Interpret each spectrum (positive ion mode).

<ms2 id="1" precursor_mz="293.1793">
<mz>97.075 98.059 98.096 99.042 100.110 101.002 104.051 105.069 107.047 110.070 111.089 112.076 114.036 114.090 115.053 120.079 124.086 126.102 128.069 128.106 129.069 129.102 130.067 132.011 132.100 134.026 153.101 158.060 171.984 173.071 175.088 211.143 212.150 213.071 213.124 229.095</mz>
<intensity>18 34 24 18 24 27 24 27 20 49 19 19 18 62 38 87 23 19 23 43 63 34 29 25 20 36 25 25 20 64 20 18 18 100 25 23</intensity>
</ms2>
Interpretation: Low-mass fragments fit 100.110 C6H14N+, 98.096 C6H12N+. Retention 4.3 min.

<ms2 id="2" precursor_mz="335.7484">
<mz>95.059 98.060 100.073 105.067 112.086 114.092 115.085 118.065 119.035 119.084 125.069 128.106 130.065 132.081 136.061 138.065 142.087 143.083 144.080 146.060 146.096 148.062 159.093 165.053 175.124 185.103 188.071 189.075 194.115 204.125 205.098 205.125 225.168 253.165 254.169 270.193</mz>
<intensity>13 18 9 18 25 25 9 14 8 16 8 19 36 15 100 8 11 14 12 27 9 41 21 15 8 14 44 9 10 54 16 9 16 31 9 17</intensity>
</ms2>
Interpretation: Low-mass fragments fit 115.085 C5H11N2O+. Retention 4.9 min.

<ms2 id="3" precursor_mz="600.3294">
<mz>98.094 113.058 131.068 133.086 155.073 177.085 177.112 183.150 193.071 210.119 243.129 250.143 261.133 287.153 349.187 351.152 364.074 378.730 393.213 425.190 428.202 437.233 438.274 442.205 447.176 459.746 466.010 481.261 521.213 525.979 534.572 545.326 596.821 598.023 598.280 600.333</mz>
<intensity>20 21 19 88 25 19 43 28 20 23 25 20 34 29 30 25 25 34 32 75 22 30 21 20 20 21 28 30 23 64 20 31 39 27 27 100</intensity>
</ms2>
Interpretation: Mass differences fit C6H10O5 to 438.274. Low-mass fragments fit 98.094 C6H12N+. Retention 5.8 min.

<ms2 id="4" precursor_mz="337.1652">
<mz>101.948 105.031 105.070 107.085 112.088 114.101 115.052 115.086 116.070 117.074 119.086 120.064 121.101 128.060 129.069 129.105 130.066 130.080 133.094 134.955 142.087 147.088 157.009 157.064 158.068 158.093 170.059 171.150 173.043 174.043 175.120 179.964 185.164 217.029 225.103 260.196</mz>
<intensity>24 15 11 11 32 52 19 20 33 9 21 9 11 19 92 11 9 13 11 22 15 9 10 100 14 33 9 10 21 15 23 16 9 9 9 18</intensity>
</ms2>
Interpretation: Low-mass fragments fit 171.150 C9H19N2O+, 120.064 C4H10NO3+, 116.070 C5H10NO2+, 115.086 C5H11N2O+. Retention 6.9 min.

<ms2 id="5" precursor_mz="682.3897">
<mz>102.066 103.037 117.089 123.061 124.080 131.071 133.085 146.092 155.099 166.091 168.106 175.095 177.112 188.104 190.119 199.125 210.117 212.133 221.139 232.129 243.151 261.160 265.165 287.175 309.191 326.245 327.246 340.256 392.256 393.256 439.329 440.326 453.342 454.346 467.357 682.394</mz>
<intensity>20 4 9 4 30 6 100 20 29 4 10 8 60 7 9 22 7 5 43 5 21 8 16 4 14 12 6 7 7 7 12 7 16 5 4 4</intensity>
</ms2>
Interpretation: No annotation. Retention 6.9 min.

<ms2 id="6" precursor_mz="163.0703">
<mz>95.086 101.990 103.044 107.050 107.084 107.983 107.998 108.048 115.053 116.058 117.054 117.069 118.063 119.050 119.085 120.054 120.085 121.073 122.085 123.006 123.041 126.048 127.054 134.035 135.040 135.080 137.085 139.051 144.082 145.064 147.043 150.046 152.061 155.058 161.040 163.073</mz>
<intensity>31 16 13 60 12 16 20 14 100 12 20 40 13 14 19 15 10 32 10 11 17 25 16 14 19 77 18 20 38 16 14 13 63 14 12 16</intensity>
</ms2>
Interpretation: Mass differences fit C2H4 to 135.040. Retention 8.2 min.

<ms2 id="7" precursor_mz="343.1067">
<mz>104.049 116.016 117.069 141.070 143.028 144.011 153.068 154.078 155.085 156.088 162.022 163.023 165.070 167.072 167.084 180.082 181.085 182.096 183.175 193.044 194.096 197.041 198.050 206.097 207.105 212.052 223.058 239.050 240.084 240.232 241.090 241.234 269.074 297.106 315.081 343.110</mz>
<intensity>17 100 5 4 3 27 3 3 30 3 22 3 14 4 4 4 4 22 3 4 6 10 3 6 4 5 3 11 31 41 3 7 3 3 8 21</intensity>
<ann>"C7H6N+" "C4H6NOS+" "C9H9+" "" "" "C5H6NO2S+ loss of C13H13NO" "" "" "C12H11+ loss of C6H8N2O3S" "" "C5H8NO3S+ loss of C13H11N" "" "" "" "" "" "" "C13H12N+ loss of C5H7NO3S" "" "" "C14H12N+ loss of C4H7NO3S" "C13H9S+ loss of C5H10N2O3" "" "" "" "C13H10NS+ loss of C5H9NO3" "" "C15H11OS+ loss of C3H8N2O2" "C15H14NS+ loss of C3H5NO3" "" "" "" "" "" "C16H15N2O3S+ loss of C2H4" "C18H19N2O3S+ precursor"</ann>
</ms2>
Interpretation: Ion formula probably C18H19N2O3S+. Retention 8.2 min.

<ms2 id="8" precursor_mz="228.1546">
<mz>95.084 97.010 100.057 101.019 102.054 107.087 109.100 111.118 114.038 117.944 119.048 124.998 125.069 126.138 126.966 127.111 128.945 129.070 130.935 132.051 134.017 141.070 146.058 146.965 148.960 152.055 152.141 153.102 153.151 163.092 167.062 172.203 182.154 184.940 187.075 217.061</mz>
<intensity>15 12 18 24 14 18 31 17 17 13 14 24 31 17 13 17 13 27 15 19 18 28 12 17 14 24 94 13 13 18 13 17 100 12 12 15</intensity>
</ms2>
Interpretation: Low-mass fragments fit 111.118 C8H15+. Retention 9.1 min.

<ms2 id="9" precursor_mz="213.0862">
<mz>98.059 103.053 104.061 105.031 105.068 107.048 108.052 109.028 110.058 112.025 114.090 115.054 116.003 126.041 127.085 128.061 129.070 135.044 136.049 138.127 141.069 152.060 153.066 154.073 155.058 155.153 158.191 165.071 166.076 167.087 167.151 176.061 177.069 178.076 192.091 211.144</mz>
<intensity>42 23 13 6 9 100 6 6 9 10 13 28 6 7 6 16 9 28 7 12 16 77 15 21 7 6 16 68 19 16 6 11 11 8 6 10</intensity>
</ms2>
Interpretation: Possibly a dimer of the ion at 107.048. Retention 9.2 min.

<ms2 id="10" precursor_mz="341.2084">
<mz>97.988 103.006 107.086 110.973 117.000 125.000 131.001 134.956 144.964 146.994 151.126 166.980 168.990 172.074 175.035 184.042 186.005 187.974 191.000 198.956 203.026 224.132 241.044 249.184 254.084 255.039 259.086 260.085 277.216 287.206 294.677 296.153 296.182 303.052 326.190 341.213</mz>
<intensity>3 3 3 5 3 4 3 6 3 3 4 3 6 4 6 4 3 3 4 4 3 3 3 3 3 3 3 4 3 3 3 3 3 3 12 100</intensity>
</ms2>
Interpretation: Mass differences fit C2H7N to 296.153. Low-mass fragments fit 107.086 C8H11+. Retention 10.1 min.

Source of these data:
Sample origin: Photorhabdus or Xenorhabdus
Acquired on: impact
Preparation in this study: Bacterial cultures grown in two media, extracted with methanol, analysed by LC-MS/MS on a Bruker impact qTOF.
Run details: material: bacterial culture extract; extract: methanol; method: Bruker impact qTOF LC-MS/MS
Title: PhotoXeno Thai screen
